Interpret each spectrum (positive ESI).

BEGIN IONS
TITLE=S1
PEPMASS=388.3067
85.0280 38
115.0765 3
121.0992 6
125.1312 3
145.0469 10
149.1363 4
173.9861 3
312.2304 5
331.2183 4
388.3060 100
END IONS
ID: Tentative composition C21H42NO5+. This scan alone may not settle the call. Confidence 0.79. It comes off at 429 s.
Annotated peaks: 388.3060 precursor | 125.1312 C9H17+ | 85.0280 C4H5O2+

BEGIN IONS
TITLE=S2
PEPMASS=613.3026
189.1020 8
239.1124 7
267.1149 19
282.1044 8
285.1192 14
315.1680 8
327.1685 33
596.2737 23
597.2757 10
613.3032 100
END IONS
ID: Neutral losses: NH3 to 596.2737. No confident formula. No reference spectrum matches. It comes off at 415 s.

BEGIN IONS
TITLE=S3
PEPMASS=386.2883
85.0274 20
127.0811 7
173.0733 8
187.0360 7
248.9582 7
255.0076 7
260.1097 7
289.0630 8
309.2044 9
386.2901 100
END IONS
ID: Tentative composition C21H40NO5+. It comes off at 411 s.

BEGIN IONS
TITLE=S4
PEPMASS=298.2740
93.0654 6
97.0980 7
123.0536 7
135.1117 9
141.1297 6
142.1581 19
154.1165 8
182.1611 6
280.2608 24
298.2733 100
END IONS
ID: Ion formula C18H36NO2+; adduct and structure open. It comes off at 395 s.

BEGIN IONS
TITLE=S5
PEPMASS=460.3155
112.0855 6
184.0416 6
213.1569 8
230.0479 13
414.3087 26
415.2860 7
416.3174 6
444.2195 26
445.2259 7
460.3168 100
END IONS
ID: Neutral losses: CH2O2 to 414.3087. Fragments with one fitting formula: 112.0855 C5H10N3+. No confident formula. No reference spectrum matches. It comes off at 427 s.

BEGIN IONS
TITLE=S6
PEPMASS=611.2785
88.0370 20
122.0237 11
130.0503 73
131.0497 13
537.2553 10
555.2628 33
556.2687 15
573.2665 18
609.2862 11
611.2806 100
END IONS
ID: No confident formula. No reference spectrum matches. It comes off at 443 s.

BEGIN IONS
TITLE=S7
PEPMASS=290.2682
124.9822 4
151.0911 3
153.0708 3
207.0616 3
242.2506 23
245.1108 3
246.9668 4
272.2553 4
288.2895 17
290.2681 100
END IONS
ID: Tentative composition C16H36NO3+. This scan alone may not settle the call. It comes off at 412 s.

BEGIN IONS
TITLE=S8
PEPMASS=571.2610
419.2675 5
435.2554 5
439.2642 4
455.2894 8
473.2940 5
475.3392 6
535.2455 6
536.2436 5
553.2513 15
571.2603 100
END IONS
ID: Candidate ion formulas, none certain: C33H37FN4O2P+, score 0.15. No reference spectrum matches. It comes off at 398 s.

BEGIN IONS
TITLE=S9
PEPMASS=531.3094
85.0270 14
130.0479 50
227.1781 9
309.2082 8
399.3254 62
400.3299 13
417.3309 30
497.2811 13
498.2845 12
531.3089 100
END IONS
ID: Fragments with one fitting formula: 85.0270 C4H5O2+. No confident formula. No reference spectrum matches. It comes off at 396 s.

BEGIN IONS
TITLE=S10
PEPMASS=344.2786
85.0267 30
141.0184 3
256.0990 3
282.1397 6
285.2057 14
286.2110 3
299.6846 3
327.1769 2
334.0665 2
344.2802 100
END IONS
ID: Fragments with one fitting formula: 141.0184 C6H5O4+. No confident formula. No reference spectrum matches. It comes off at 432 s.

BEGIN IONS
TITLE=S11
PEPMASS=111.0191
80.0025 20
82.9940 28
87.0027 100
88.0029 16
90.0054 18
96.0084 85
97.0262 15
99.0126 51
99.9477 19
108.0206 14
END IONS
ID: Fragments with one fitting formula: 96.0084 C4H2NO2+. No confident formula. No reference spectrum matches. It comes off at 447 s.

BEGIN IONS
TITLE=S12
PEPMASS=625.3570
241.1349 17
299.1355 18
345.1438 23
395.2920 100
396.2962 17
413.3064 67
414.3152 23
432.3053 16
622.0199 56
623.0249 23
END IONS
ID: Tentative composition C33H53O11+. This scan alone may not settle the call. It comes off at 423 s.

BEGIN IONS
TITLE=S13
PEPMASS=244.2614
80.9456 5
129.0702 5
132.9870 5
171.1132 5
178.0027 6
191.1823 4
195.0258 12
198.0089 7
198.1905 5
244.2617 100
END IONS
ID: Tentative composition C15H34NO+. This scan alone may not settle the call. It comes off at 434 s.

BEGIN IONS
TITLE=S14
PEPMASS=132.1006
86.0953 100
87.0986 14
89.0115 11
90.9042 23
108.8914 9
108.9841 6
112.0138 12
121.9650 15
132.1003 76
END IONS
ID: Neutral losses: CH2O2 to 86.0953. Fragments with one fitting formula: 86.0953 C5H12N+. No confident formula. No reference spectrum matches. It comes off at 412 s.

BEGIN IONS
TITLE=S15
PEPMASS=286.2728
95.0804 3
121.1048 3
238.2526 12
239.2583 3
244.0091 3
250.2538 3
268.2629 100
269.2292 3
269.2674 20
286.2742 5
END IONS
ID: C17H36NO2+; most likely C17H35NO2 as [M+H]+. No structure assigned. This scan alone may not settle the call. Confidence 0.71. It comes off at 451 s.
Possible structures for C17H35NO2 [M+H]+ (probability): 3-dehydro-15-methylhexadecasphinganine, CC(C)CCCCCCCCCCCC(=O)C(N)CO: 10% | none of these: 90%
Annotated peaks: 286.2742 precursor | 268.2629 C17H34NO+ | 238.2526 C16H32N+

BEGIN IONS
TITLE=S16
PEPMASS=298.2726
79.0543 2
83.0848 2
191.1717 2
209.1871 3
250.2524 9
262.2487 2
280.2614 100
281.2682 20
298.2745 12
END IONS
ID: A weak lead: SPB 18:2;O2, C18H35NO2, [M+H]+. Confidence 0.62. It comes off at 442 s.
Annotated peaks: 298.2745 precursor | 280.2614 C18H34NO+ | 250.2524 C17H32N+

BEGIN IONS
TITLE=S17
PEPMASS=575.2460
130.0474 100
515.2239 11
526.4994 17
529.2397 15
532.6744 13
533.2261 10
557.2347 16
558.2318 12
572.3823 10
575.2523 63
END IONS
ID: Neutral losses: H2O to 557.2347, CH2O2 to 529.2397, C2H4O2 to 515.2239. No confident formula. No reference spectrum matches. It comes off at 421 s.

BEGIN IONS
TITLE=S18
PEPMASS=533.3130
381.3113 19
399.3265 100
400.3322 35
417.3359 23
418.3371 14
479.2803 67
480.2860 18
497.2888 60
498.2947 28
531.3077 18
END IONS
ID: Tentatively 5b-Cyprinol sulfate, CC(CCCC(CO)COS(=O)(=O)O)C1CCC2C3C(O)CC4CC(O)CCC4(C)C3CC(O)C12C or a related isomer (C27H48O8S, [M+H]+). Confidence 0.65. It comes off at 399 s.
Annotated peaks: 497.2888 C27H45O6S+ | 479.2803 C27H43O5S+ | 417.3359 C24H49O3S+ | 399.3265 C24H47O2S+

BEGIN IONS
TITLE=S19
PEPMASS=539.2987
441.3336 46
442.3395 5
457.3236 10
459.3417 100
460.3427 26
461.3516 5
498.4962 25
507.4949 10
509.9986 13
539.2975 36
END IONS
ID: C27H48NaO7S+; most likely C27H48O7S as [M+Na]+. No structure assigned. Confidence 0.78. It comes off at 440 s.
Annotated peaks: 539.2975 precursor | 459.3417 C27H48NaO4+ | 457.3236 C27H46NaO4+ | 441.3336 C27H46NaO3+

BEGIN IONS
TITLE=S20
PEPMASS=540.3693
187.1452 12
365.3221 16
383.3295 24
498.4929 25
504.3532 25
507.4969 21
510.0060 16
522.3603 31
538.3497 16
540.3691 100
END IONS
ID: No confident formula. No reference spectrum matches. It comes off at 419 s.

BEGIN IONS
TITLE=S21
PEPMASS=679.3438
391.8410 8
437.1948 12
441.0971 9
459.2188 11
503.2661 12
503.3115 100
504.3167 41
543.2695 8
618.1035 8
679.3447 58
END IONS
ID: Neutral losses: C6H8O6 to 503.3115. No confident formula. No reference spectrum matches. It comes off at 450 s.

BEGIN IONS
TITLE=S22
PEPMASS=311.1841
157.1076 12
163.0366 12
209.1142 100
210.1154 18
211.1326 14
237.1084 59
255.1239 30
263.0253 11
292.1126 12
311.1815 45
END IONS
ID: Tentative composition C17H27O5+. The call may need more than this one scan. Much of the strong signal is not assigned to this ion. It comes off at 422 s.

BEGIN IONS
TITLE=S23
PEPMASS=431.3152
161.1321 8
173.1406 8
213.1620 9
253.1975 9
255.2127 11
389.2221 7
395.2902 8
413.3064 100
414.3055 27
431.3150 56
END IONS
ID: Ion formula C27H43O4+; adduct and structure open. It comes off at 416 s.

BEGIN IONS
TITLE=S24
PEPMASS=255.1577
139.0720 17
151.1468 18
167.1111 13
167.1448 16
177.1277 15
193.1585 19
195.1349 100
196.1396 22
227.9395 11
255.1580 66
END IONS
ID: Neutral losses: C2H4O2 to 195.1349. Fragments with one fitting formula: 151.1468 C11H19+. No confident formula. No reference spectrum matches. It comes off at 392 s.

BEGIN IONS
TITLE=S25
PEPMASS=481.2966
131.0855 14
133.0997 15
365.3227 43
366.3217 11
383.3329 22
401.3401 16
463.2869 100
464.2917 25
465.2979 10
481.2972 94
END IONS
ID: Neutral losses: SO3 to 401.3401. Candidate ion formulas, none certain: C27H45O5S+, score 0.58. Under C27H45O5S+: fragments: 463.2869 C27H43O4S+, 401.3401 C27H45O2+, 365.3227 C24H45S+, 133.0997 C10H13+, 131.0855 C10H11+. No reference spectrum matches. It comes off at 442 s.

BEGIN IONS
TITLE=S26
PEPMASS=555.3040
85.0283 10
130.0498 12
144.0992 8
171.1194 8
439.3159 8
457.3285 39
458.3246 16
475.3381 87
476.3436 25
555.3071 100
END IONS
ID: Neutral losses: HPO3 to 475.3381. Fragments with one fitting formula: 130.0498 C5H8NO3+, 85.0283 C4H5O2+. No confident formula. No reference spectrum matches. It comes off at 398 s.

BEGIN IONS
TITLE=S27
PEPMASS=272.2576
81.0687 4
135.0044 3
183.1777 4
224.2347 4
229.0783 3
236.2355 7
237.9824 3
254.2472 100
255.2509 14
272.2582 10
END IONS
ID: Tentative composition C16H34NO2+. Another ion of the same compound would help confirm this. Confidence 0.89. It comes off at 426 s.
Annotated peaks: 272.2582 precursor | 254.2472 C16H32NO+ | 236.2355 C16H30N+

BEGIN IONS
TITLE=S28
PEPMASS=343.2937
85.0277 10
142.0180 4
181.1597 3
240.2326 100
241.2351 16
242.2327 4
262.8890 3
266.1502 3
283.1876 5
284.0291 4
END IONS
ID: Ion formula C19H39N2O3+; adduct and structure open. This scan alone may not settle the call. It comes off at 407 s.

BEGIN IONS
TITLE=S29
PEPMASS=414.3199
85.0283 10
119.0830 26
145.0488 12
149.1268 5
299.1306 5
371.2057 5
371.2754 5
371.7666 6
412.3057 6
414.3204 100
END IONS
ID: Tentative composition C23H44NO5+. This scan alone may not settle the call. It comes off at 448 s.

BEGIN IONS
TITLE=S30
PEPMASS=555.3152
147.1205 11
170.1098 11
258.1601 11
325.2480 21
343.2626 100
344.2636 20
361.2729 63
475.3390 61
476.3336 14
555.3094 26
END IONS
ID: Tentative composition C29H47O10+. Confidence 0.89. It comes off at 395 s.
Annotated peaks: 555.3094 precursor | 361.2729 C23H37O3+ | 343.2626 C23H35O2+ | 258.1601 C17H22O2+•

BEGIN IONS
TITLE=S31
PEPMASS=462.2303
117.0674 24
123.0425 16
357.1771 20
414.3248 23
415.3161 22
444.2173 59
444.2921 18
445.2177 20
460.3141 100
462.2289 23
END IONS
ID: Neutral losses: H2O to 444.2173. No confident formula. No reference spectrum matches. It comes off at 428 s.

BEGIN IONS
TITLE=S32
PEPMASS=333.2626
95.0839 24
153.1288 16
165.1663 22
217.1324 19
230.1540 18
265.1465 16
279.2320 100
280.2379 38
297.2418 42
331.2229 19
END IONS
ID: Tentative composition C18H37O5+. Much of the strong signal is not assigned to this ion. It comes off at 417 s.

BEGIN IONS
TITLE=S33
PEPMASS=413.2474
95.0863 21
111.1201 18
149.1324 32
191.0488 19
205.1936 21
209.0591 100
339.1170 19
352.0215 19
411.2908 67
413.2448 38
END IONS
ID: Fragments with one fitting formula: 149.1324 C11H17+. No confident formula. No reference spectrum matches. It comes off at 423 s.

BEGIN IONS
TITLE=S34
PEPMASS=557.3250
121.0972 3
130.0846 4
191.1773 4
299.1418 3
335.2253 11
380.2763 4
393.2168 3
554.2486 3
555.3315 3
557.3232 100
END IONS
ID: No confident formula. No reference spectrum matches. It comes off at 429 s.

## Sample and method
Source: Mus musculus
Acquired on: Bruker impact HD (Q-TOF)
Preparation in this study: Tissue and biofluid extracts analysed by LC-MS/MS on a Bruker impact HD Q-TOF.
Run details: time: embryonic day 17.5
Study: Maternal and fetal metabolites during MIA (mouse) E17.5
Keywords: Microbiome, pregnancy, fetomaternal
